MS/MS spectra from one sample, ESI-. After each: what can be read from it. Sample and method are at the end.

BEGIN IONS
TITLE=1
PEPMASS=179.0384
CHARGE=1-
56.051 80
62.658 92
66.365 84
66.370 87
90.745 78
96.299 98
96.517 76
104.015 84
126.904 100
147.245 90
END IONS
Ion formula probably C6H11O4S-. This scan alone may not settle the call. Much of the strong signal is not assigned to this ion. It comes off at 19.2 min. CE 77.

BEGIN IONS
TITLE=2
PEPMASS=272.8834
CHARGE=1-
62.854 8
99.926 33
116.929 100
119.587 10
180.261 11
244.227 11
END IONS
Likely inorganic or metal-containing ion. This scan alone may not settle the call. Estimated probability 0.78. It comes off at 19.0 min. CE 77.

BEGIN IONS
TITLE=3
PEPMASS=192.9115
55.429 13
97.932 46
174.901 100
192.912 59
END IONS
Likely inorganic or metal-containing ion. This scan alone may not settle the call. Estimated probability 0.78. It comes off at 19.0 min. CE 77.

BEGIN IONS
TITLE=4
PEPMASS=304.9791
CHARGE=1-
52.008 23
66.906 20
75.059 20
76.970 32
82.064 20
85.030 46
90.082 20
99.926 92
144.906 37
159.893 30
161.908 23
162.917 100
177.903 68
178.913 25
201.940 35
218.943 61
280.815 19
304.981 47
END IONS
Likely inorganic or metal-containing ion. Estimated probability 0.80. It comes off at 19.1 min. CE 77.

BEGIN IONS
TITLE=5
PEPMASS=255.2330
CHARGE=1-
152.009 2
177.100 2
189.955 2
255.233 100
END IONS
The ion is C16H31O2-. It comes off at 19.1 min. CE 77.

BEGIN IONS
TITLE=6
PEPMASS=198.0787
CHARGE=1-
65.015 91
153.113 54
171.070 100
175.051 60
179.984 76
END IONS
Ion formula probably C10H8N5-. This scan alone may not settle the call. Much of the strong signal is not assigned to this ion. It comes off at 19.1 min. CE 77.

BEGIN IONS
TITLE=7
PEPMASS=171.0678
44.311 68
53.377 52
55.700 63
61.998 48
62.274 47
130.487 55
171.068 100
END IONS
The ion is C9H7N4-. This scan alone may not settle the call. Much of the strong signal is not assigned to this ion. The spectrum may be mixed. It comes off at 19.0 min. CE 77.

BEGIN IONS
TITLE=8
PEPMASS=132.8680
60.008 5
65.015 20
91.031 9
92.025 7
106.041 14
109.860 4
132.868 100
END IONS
No confident match or formula. It comes off at 19.2 min. CE 77.

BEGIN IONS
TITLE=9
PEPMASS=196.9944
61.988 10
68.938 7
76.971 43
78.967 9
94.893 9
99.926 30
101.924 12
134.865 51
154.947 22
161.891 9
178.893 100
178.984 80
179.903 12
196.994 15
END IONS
Likely inorganic or metal-containing ion. Estimated probability 0.80. The spectrum may be mixed. It comes off at 19.0 min. CE 77.

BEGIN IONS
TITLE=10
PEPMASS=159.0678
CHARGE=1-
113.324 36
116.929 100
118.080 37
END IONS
Ion formula probably C8H7N4-. This scan alone may not settle the call. Much of the strong signal is not assigned to this ion. The spectrum may be mixed. It comes off at 19.1 min. CE 77.

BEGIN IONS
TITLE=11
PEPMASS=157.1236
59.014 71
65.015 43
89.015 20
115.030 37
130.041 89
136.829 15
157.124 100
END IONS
Likely formula C9H18O2 ([M-H]-, ion C9H17O2-). The spectrum may be mixed. It comes off at 19.2 min. CE 77.

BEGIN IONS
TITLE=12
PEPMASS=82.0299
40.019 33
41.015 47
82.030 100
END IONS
Ion formula probably C4H4NO-. It comes off at 19.1 min. CE 77.

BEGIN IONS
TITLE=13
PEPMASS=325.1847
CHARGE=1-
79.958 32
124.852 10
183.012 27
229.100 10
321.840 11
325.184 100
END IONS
Likely formula C18H30O3S ([M-H]-, ion C18H29O3S-). Class: Benzene and substituted derivatives. Estimated probability 0.84. It comes off at 19.2 min. CE 77.
Peak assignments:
  183.012: C8H7O3S-
  325.184: C18H29O3S- (precursor)
Structure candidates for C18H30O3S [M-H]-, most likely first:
  2-dodecylbenzenesulfonic acid, CCCCCCCCCCCCc1ccccc1S(=O)(=O)O: 37%
  4-dodecan-3-ylbenzenesulfonic acid, CCCCCCCCCC(CC)c1ccc(S(=O)(=O)O)cc1: 7%
  Dodecylbenzenesulfonic acid, CCCCCCCCCCCCc1ccc(S(=O)(=O)O)cc1: 6%
  something else: 50%

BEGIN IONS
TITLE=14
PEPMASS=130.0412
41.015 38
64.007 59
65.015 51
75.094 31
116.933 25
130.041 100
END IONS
Likely formula C7H5N3 ([M-H]-, ion C7H4N3-). Estimated probability 0.89. The spectrum may be mixed. It comes off at 19.1 min. CE 77.
Peak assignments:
  64.007: C3N2-•
  65.015: C3HN2- (loss of C4H3N)
  130.041: C7H4N3- (precursor)
Structure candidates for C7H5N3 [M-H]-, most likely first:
  1,4,10-triazabicyclo[5.3.0]deca-2,4,5,7,9-pentaene, C1=Cc2ccnn2C=CN=1: 13%
  1,4,9-triazabicyclo[5.3.0]deca-2,3,5,7,9-pentaene, C1=Cn2cncc2C=CN=1: 7%
  1,3-diazocine-2-carbonitrile, N#CC1=NC=CC=CC=N1: 4%
  something else: 76%

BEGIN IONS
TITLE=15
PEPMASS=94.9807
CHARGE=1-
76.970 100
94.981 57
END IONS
Likely formula CH4O3S ([M-H]-, ion CH3O3S-). This scan alone may not settle the call. Estimated probability 0.78. It comes off at 19.1 min. CE 77.
Peak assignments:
  76.970: CHO2S- (loss of H2O)
  94.981: CH3O3S- (precursor)
Structure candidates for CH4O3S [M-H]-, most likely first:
  Methanesulfonic acid, CS(=O)(=O)O: 29%
  C=S(=O)(O)O: 4%
  something else: 67%

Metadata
Organism: Escherichia coli
Acquired on: Thermo Orbitrap Exploris 240
This injection: treatment: untreated growth control; strain: clinical isolate; material: bacterial cell pellet; time: 4 h
Project: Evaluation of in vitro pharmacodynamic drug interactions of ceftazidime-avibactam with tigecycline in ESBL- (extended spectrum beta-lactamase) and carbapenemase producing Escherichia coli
